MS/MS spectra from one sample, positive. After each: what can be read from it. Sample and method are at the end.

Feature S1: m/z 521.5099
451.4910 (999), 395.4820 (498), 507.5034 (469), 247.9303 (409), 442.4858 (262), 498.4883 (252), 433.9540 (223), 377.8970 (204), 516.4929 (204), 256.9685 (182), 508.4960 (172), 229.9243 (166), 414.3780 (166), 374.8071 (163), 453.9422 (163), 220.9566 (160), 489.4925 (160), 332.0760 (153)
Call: Likely inorganic or metal-containing ion. (p = 0.65). tR 775 s.

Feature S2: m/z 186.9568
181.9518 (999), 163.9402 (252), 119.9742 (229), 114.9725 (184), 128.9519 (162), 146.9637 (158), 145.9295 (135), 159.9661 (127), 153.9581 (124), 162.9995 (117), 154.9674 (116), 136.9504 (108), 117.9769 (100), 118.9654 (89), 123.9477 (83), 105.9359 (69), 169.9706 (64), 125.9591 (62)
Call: Likely inorganic or metal-containing ion. (p = 0.80). tR 777 s.

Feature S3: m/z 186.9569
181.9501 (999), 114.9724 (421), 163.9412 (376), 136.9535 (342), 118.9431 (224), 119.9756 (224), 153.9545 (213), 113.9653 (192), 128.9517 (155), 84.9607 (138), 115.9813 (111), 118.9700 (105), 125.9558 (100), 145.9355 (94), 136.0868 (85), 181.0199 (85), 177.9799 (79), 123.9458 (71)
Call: Likely inorganic or metal-containing ion. (p = 0.80). tR 778 s.

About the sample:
Sample origin: Homo sapiens
Acquired on: maXis
Study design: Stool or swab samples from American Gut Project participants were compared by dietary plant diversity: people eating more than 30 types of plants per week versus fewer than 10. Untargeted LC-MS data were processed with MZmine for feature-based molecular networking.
Sample metadata: method: maXis QTOF LC-MS
Title: American Gut Project - Subset of High vs Low Plant Eaters - MZmine Processing for FBMN
Tags: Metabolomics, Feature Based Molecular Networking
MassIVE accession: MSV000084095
